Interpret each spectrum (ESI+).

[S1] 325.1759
325.1738 / 100% = precursor
207.1122 / 66% = C11H15N2O2+ (C5H10O3 lost)
101.0603 / 10%
208.1167 / 8%
201.1233 / 8% = C9H17N2O3+ (C7H8O2 lost)
83.0493 / 7% = C5H7O+
107.0614 / 7%
82.0653 / 7% = C5H8N+
137.1326 / 6% = C10H17+ (C6H8N2O5 lost)
119.0554 / 5%
162.1192 / 5%
225.1296 / 5%
317.7050 / 5%
116.0692 / 5% = C5H10NO2+
155.1103 / 5%
189.1031 / 5%
233.1354 / 5%
99.1131 / 4%
Result: Tentative composition C16H25N2O5+. This scan alone may not settle the call. Estimated probability 0.77. Observed at 2.0 min.

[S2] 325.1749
325.1748 / 100% = precursor
207.1119 / 16% = C11H15N2O2+ (C5H10O3 lost)
136.0755 / 4% = C8H10NO+ (C8H15NO4 lost)
189.0988 / 3%
301.7630 / 2%
225.1216 / 2% = C11H17N2O3+ (C5H8O2 lost)
84.0825 / 2%
219.1248 / 2% = C13H17NO2+•
181.0938 / 2%
185.1640 / 2% = C10H21N2O+ (C6H4O4 lost)
213.1559 / 2%
146.0983 / 2%
147.0954 / 2%
201.0378 / 2%
161.1101 / 2%
165.0800 / 2%
279.0859 / 2%
130.0635 / 2%
Result: Tentative composition C16H25N2O5+. This scan alone may not settle the call. Estimated probability 0.70. Observed at 2.1 min.

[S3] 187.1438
86.0957 / 100% = C5H12N+ (C4H7NO2 lost)
129.1008 / 78% = C6H13N2O+ (C3H6O lost)
84.0791 / 53%
102.9726 / 13%
181.9475 / 12%
85.0802 / 10%
152.1380 / 10%
123.0917 / 8% = C7H11N2+ (C2H8O2 lost)
130.1042 / 7%
127.0820 / 7%
165.0045 / 7%
101.1059 / 6% = C5H13N2+ (C4H6O2 lost)
132.0978 / 6%
151.1026 / 6%
153.0112 / 6%
178.0964 / 6%
114.1064 / 6%
177.9734 / 6%
Result: Tentative composition C9H19N2O2+. This scan alone may not settle the call. Estimated probability 0.79. Observed at 2.1 min.

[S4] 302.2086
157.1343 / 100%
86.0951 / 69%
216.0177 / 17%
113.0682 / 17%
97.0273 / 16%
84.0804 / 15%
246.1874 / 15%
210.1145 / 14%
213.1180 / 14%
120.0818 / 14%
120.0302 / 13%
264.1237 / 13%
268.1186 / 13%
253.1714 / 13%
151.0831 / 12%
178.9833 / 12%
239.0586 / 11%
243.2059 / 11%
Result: Tentative composition C14H28N3O4+. This scan alone may not settle the call. Observed at 2.1 min.

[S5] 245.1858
86.0953 / 100% = C5H12N+ (C7H13NO3 lost)
245.1856 / 84% = precursor
199.1785 / 14% = C11H23N2O+ (CH2O2 lost)
132.1007 / 12% = C6H14NO2+ (C6H11NO lost)
202.0864 / 8%
200.1846 / 5%
84.0795 / 4% = C5H10N+ (C7H15NO3 lost)
Result: Likely H-Ile-Leu-OH, CCC(C)C(N)C(=O)NC(CC(C)C)C(=O)O or a close isomer (C12H24N2O3, [M+H]+). Class: Carboxylic acids and derivatives. Estimated probability 0.77. Observed at 2.1 min.
Ranked candidates for C12H24N2O3 [M+H]+: Leucylleucine, CC(C)CC(N)C(=O)NC(CC(C)C)C(=O)O (30%) | H-Leu-Ile-OH, CCC(C)C(NC(=O)C(N)CC(C)C)C(=O)O (8%) | H-Ile-Leu-OH, CCC(C)C(N)C(=O)NC(CC(C)C)C(=O)O (6%) | Isoleucylisoleucine, CCC(C)C(N)C(=O)NC(C(=O)O)C(C)CC (4%) | something else (52%)

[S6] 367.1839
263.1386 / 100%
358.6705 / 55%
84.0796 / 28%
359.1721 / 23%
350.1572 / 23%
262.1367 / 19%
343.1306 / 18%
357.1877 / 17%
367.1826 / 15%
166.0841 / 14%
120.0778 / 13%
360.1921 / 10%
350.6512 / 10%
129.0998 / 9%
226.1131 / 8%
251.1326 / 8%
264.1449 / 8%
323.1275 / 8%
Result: Neutral losses: NH3 to 350.1572. Small ions: 84.0796 C5H10N+. Commonly read as 84.0796 (lysine or pipecolate immonium), though other structures fit. No formula scored well. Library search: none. Observed at 2.2 min.

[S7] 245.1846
86.0954 / 100% = C5H12N+ (C7H13NO3 lost)
107.0511 / 18%
227.1360 / 15%
199.1804 / 11% = C11H23N2O+ (CH2O2 lost)
84.0789 / 10%
120.0854 / 10%
164.0714 / 10%
213.1359 / 10%
180.0920 / 9%
152.0692 / 8%
177.0897 / 8%
226.1105 / 8%
153.0534 / 7%
109.0261 / 6%
216.0710 / 4%
235.1370 / 4%
Result: [M+H]+ of C12H24N2O3; a weak lead is H-Leu-Ile-OH, CCC(C)C(NC(=O)C(N)CC(C)C)C(=O)O or something close to it. Class: Carboxylic acids and derivatives. This scan alone may not settle the call. Estimated probability 0.52. Observed at 2.2 min.
Ranked candidates for C12H24N2O3 [M+H]+: Leucylleucine, CC(C)CC(N)C(=O)NC(CC(C)C)C(=O)O (24%) | H-Leu-Ile-OH, CCC(C)C(NC(=O)C(N)CC(C)C)C(=O)O (11%) | H-Ile-Leu-OH, CCC(C)C(N)C(=O)NC(CC(C)C)C(=O)O (4%) | something else (61%)

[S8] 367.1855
263.1377 / 100% = C14H19N2O3+ (C4H8O3 lost)
358.6743 / 47%
84.0798 / 46% = C5H10N+
120.0802 / 33% = C8H10N+
262.1343 / 29%
343.1295 / 27%
350.1607 / 26%
264.1404 / 25%
229.0961 / 20%
129.1006 / 19% = C6H13N2O+
357.1872 / 18%
166.0849 / 17% = C9H12NO2+
101.1064 / 11% = C5H13N2+
236.1169 / 10%
340.1671 / 10%
208.1041 / 10%
136.0744 / 9% = C8H10NO+
217.1366 / 9%
Result: Tentative composition C18H27N2O6+. Estimated probability 0.53. Observed at 2.2 min.

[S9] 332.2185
173.1270 / 100% = C8H17N2O2+ (C7H13NO3 lost)
201.1207 / 59%
187.1428 / 44% = C9H19N2O2+ (C6H11NO3 lost)
86.0939 / 43%
174.1324 / 41%
215.1396 / 27% = C13H17N3+•
231.1653 / 27%
129.1007 / 24% = C6H13N2O+
130.0858 / 19% = C6H12NO2+
101.0656 / 17%
98.0576 / 16%
271.1608 / 15%
200.1384 / 12% = C9H18N3O2+ (C6H12O3 lost)
232.1271 / 12% = C9H18N3O4+ (C6H12O lost)
314.7199 / 11%
188.1521 / 11%
332.2175 / 10% = precursor
121.0848 / 10% = C5H13O3+
Result: Tentative composition C15H30N3O5+. Estimated probability 0.80. Observed at 2.2 min.
Ranked candidates for C15H29N3O5 [M+H]+: Thr-Val-Ile, CCC(C)C(NC(=O)C(NC(=O)C(N)C(C)O)C(C)C)C(=O)O (19%) | Ser-Ile-Ile, CCC(C)C(NC(=O)C(NC(=O)C(N)CO)C(C)CC)C(=O)O (12%) | Ser-Ile-Leu, CCC(C)C(NC(=O)C(N)CO)C(=O)NC(CC(C)C)C(=O)O (10%) | Ser-Leu-Ile, CCC(C)C(NC(=O)C(CC(C)C)NC(=O)C(N)CO)C(=O)O (9%) | Thr-Val-Leu, CC(C)CC(NC(=O)C(NC(=O)C(N)C(C)O)C(C)C)C(=O)O (8%) | something else (42%)

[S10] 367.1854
263.1381 / 100% = C14H19N2O3+ (C4H8O3 lost)
84.0794 / 67% = C5H10N+
262.1330 / 33%
120.0802 / 33% = C8H10N+
358.6735 / 29%
129.1017 / 28% = C6H13N2O+
86.0948 / 24%
157.1304 / 20%
229.0912 / 20%
367.1894 / 18%
343.1302 / 18%
357.1912 / 17%
136.0745 / 16% = C8H10NO+
182.0802 / 16% = C9H12NO3+ (C9H15NO3 lost)
264.1398 / 15%
185.1288 / 13%
226.1138 / 12%
254.1242 / 11% = C12H18N2O4+•
Result: Tentative composition C18H27N2O6+. Estimated probability 0.53. Observed at 2.2 min.

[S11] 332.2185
173.1275 / 100% = C8H17N2O2+ (C7H13NO3 lost)
201.1219 / 27% = C9H17N2O3+ (C6H13NO2 lost)
231.1684 / 12% = C11H23N2O3+ (C4H7NO2 lost)
120.0797 / 12% = C8H10N+
86.0949 / 9%
202.1245 / 7%
187.1459 / 7%
215.1151 / 7%
188.1417 / 6% = C13H18N+ (C2H12N2O5 lost)
128.1051 / 6%
101.0649 / 5%
121.0804 / 5%
174.1318 / 5%
176.0725 / 5%
129.1034 / 5%
84.0398 / 4%
219.9698 / 4%
143.1198 / 4%
Result: Tentative composition C15H30N3O5+. Estimated probability 0.55. Observed at 2.2 min.
Ranked candidates for C15H29N3O5 [M+H]+: Ser-Ile-Ile, CCC(C)C(NC(=O)C(NC(=O)C(N)CO)C(C)CC)C(=O)O (14%) | Thr-Val-Leu, CC(C)CC(NC(=O)C(NC(=O)C(N)C(C)O)C(C)C)C(=O)O (9%) | Ser-Leu-Leu, CC(C)CC(NC(=O)C(CC(C)C)NC(=O)C(N)CO)C(=O)O (8%) | Thr-Val-Ile, CCC(C)C(NC(=O)C(NC(=O)C(N)C(C)O)C(C)C)C(=O)O (7%) | Ser-Ile-Leu, CCC(C)C(NC(=O)C(N)CO)C(=O)NC(CC(C)C)C(=O)O (6%) | something else (56%)

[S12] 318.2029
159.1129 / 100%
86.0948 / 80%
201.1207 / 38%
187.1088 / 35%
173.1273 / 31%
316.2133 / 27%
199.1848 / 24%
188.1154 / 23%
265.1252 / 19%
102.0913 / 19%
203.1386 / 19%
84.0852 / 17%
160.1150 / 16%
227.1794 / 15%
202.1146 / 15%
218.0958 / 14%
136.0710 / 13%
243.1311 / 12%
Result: Tentative composition C14H28N3O5+. This scan alone may not settle the call. Much of the strong signal is not assigned to this ion. Observed at 2.2 min.

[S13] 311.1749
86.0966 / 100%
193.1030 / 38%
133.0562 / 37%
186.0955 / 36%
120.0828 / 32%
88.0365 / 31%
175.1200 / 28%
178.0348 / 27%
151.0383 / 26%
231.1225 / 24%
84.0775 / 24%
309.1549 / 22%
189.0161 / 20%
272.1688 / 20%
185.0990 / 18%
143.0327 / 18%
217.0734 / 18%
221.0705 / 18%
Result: Tentative composition C19H23N2O2+. Much of the strong signal is not assigned to this ion. Observed at 2.2 min.

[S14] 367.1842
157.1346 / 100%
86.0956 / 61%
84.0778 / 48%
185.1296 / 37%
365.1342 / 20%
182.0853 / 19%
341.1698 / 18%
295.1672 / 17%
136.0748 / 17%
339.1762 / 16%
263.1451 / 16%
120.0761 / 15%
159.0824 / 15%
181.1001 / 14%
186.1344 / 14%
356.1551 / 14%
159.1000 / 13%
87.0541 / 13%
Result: Small ions: 87.0541 C3H7N2O+, 86.0956 C5H12N+. Commonly read as 86.0956 (leucine or isoleucine immonium), though other structures fit. No formula scored well. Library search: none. Observed at 2.2 min.

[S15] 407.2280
120.0802 / 100% = C8H10N+
147.0758 / 90% = C5H11N2O3+
233.1647 / 75% = C14H21N2O+ (C6H10N2O4 lost)
86.0954 / 54% = C5H12N+
130.0490 / 36% = C5H8NO3+
261.1543 / 33% = C10H21N4O4+ (C10H10O lost)
260.1559 / 26%
121.0829 / 17%
159.0914 / 13% = C10H11N2+
234.1859 / 11%
84.0427 / 9%
148.0713 / 9% = C4H10N3O3+
130.0137 / 8% = C4H4NO4+
84.0776 / 8%
136.0782 / 8%
258.1227 / 7% = C14H16N3O2+ (C6H15NO3 lost)
405.2064 / 7%
163.0546 / 7%
Result: [M+H]+ of C20H30N4O5; a weak lead is Phe-Leu-Gln, CC(C)CC(NC(=O)C(N)Cc1ccccc1)C(=O)NC(CCC(N)=O)C(=O)O or something close to it. Class: Polypeptides. Estimated probability 0.52. Observed at 2.2 min.
Ranked candidates for C20H30N4O5 [M+H]+: Phe-Leu-Gln, CC(C)CC(NC(=O)C(N)Cc1ccccc1)C(=O)NC(CCC(N)=O)C(=O)O (41%) | Phe-Ile-Gln, CCC(C)C(NC(=O)C(N)Cc1ccccc1)C(=O)NC(CCC(N)=O)C(=O)O (8%) | something else (51%)

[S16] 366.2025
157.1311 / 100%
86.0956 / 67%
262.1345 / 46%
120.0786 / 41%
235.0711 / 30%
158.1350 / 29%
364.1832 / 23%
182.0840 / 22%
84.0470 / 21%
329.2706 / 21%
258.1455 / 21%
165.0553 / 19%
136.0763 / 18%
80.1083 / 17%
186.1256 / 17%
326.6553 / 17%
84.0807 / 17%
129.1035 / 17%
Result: Tentative composition C18H28N3O5+. Observed at 2.2 min.

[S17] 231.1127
158.0951 / 100% = C11H12N+ (C2H3NO2 lost)
231.1133 / 49% = precursor
214.0864 / 48% = C13H12NO2+ (NH3 lost)
188.0717 / 32%
159.0968 / 14%
143.0705 / 12%
129.1007 / 10%
167.0709 / 9%
168.0814 / 9%
157.0905 / 7%
207.1285 / 7%
170.1156 / 7%
185.1068 / 7% = C12H13N2+ (CH2O2 lost)
169.0840 / 7%
84.0801 / 6% = C5H10N+ (C8H5NO2 lost)
156.0824 / 6%
170.0921 / 6%
130.0815 / 6%
Result: [M+H]+ of C13H14N2O2; best candidate, uncertain: Tetrahydroharman-3-carboxylic acid, CC1NC(C(=O)O)Cc2c1[nH]c1ccccc21. Class: Harmala alkaloids. This scan alone may not settle the call. Estimated probability 0.70. Observed at 2.3 min.
Ranked candidates for C13H14N2O2 [M+H]+: Tetrahydroharman-3-carboxylic acid, CC1NC(C(=O)O)Cc2c1[nH]c1ccccc21 (70%) | something else (30%)

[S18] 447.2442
86.0949 / 100%
247.1277 / 91% = C10H19N2O5+
201.1218 / 75% = C9H17N2O3+
173.1275 / 75% = C8H17N2O2+
314.2094 / 16% = C18H26N4O+•
87.0976 / 10%
128.1053 / 5%
316.8116 / 5%
445.1599 / 5%
174.1321 / 4%
218.1208 / 4%
385.2509 / 4%
279.1313 / 4%
Result: C19H35N4O8+; most likely C19H34N4O8 as [M+H]+. No structure assigned. Estimated probability 0.95. Observed at 2.3 min.

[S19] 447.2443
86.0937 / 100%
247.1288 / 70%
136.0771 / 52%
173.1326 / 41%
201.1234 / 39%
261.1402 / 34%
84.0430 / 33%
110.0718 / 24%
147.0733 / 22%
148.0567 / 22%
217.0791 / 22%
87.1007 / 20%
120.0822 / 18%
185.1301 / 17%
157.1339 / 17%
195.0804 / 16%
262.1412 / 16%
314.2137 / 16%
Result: Ion formula C19H35N4O8+; adduct and structure open. This scan alone may not settle the call. Observed at 2.3 min.

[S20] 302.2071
120.0783 / 100%
136.0737 / 40%
203.1374 / 37% = C9H19N2O3+ (C5H9NO lost)
197.1043 / 33% = C10H15NO3+•
132.1015 / 30% = C6H14NO2+ (C8H14N2O2 lost)
86.0962 / 24% = C5H12N+
166.0840 / 23%
143.1124 / 22%
159.0920 / 21%
255.1401 / 21%
188.0683 / 19%
146.0597 / 18% = C9H8NO+ (C5H20N2O3 lost)
171.1111 / 18% = C8H15N2O2+ (C6H13NO2 lost)
84.0794 / 16% = C5H10N+
271.1511 / 16%
116.0695 / 14% = C5H10NO2+ (C9H18N2O2 lost)
130.0689 / 13%
87.0920 / 13% = C4H11N2+
Result: C14H28N3O4+; most likely C14H27N3O4 as [M+H]+. No structure assigned. This scan alone may not settle the call. Estimated probability 0.87. Observed at 2.3 min.
Ranked candidates for C14H27N3O4 [M+H]+: Ala-Leu-Val, CC(C)CC(NC(=O)C(C)N)C(=O)NC(C(=O)O)C(C)C (15%) | Ala-Ile-Val, CCC(C)C(NC(=O)C(C)N)C(=O)NC(C(=O)O)C(C)C (8%) | Ala-Val-Leu, CC(C)CC(NC(=O)C(NC(=O)C(C)N)C(C)C)C(=O)O (3%) | something else (74%)

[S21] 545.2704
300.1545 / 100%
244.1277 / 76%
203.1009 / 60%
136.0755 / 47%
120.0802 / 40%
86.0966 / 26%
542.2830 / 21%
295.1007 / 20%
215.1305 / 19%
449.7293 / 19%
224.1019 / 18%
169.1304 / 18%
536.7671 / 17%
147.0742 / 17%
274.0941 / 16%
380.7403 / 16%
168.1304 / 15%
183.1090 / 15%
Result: Small ions: 136.0755 C8H10NO+, 120.0802 C8H10N+, 86.0966 C5H12N+. Commonly read as 136.0755 (tyrosine immonium), 120.0802 (phenylalanine immonium), 86.0966 (leucine or isoleucine immonium), though other structures fit. No formula scored well. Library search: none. Observed at 2.3 min.

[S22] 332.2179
233.1501 / 100% = C13H19N3O+•
173.1277 / 65% = C8H17N2O2+ (C7H13NO3 lost)
201.1254 / 59% = C14H17O+ (CH13N3O4 lost)
132.1000 / 27%
86.0969 / 25% = C5H12N+
128.1081 / 18%
215.1364 / 16%
234.1521 / 15%
120.0807 / 15% = C8H10N+
137.0787 / 14%
175.0936 / 13%
186.1111 / 11% = C9H16NO3+ (C6H14N2O2 lost)
188.0699 / 10%
179.1548 / 10%
202.1271 / 10%
129.0973 / 9%
121.0801 / 9%
84.0403 / 8%
Result: Tentative composition C15H30N3O5+. Estimated probability 0.80. Observed at 2.4 min.
Ranked candidates for C15H29N3O5 [M+H]+: Ser-Ile-Ile, CCC(C)C(NC(=O)C(NC(=O)C(N)CO)C(C)CC)C(=O)O (14%) | Ser-Leu-Leu, CC(C)CC(NC(=O)C(CC(C)C)NC(=O)C(N)CO)C(=O)O (11%) | Thr-Val-Leu, CC(C)CC(NC(=O)C(NC(=O)C(N)C(C)O)C(C)C)C(=O)O (9%) | Ser-Leu-Ile, CCC(C)C(NC(=O)C(CC(C)C)NC(=O)C(N)CO)C(=O)O (9%) | Ser-Ile-Leu, CCC(C)C(NC(=O)C(N)CO)C(=O)NC(CC(C)C)C(=O)O (9%) | something else (48%)

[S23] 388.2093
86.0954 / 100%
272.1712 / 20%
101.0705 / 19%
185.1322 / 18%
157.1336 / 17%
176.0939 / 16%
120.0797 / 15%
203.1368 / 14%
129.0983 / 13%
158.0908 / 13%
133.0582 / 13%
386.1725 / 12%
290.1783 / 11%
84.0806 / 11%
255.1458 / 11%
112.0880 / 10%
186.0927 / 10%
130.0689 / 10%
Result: Small ions: 158.0908 C6H12N3O2+, 157.1336 C8H17N2O+, 120.0797 C8H10N+, 101.0705 C4H9N2O+, 86.0954 C5H12N+, 84.0806 C5H10N+. Commonly read as 120.0797 (phenylalanine immonium), 86.0954 (leucine or isoleucine immonium), though other structures fit. No formula scored well. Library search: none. Observed at 2.4 min.

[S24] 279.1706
120.0798 / 100% = C8H10N+ (C7H13NO3 lost)
279.1704 / 14% = precursor
121.0811 / 11%
129.1039 / 11%
86.0950 / 7%
Result: C15H23N2O3+; most likely C15H22N2O3 as [M+H]+. No structure assigned. Class: Carboxylic acids and derivatives. This scan alone may not settle the call. Estimated probability 0.89. Observed at 2.4 min.
Ranked candidates for C15H22N2O3 [M+H]+: H-Phe-Leu-OH, CC(C)CC(NC(=O)C(N)Cc1ccccc1)C(=O)O (13%) | Phenylalanylisoleucine, CCC(C)C(NC(=O)C(N)Cc1ccccc1)C(=O)O (5%) | something else (82%)

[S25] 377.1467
377.1456 / 100% = precursor
243.0873 / 86% = C12H11N4O2+ (C5H10O4 lost)
172.0837 / 20%
216.0771 / 16% = C13H12O3+•
120.0798 / 10% = C8H10N+
198.0702 / 9% = C4H12N3O6+ (C13H9N lost)
244.0880 / 8%
200.0805 / 8% = C11H10N3O+ (C6H11NO5 lost)
130.0631 / 7%
233.1633 / 7% = C14H21N2O+ (C3N2O5 lost)
84.0805 / 7% = C5H10N+
145.0720 / 6% = C4H9N4O2+
129.1044 / 6%
186.1186 / 6%
198.1077 / 6%
145.0633 / 5% = C10H9O+
359.1476 / 5%
187.0513 / 5%
Result: [M+H]+ of C17H20N4O6; best candidate, uncertain: Riboflavin, Cc1cc2nc3c(=O)[nH]c(=O)nc-3n(CC(O)C(O)C(O)CO)c2cc1C. Estimated probability 0.56. Observed at 2.4 min.
Ranked candidates for C17H20N4O6 [M+H]+: Riboflavin, Cc1cc2nc3c(=O)[nH]c(=O)nc-3n(CC(O)C(O)C(O)CO)c2cc1C (56%) | Cc1ccc2c(nc3c(=O)[nH]c(=O)nc-3n2CC(O)C(O)C(O)CO)c1C (7%) | Cc1cc2nc3[nH]c(=O)n(CC(O)C(O)C(O)CO)c(=O)c3nc2cc1C (4%) | something else (33%)

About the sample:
Species: Homo sapiens
Mass spectrometer: maXis
Clinical group: healthy
Extract: methanol-water (1:1)
Method: reverse phase C18, ESI positive, maXis II
Material: feces
Study: twin study
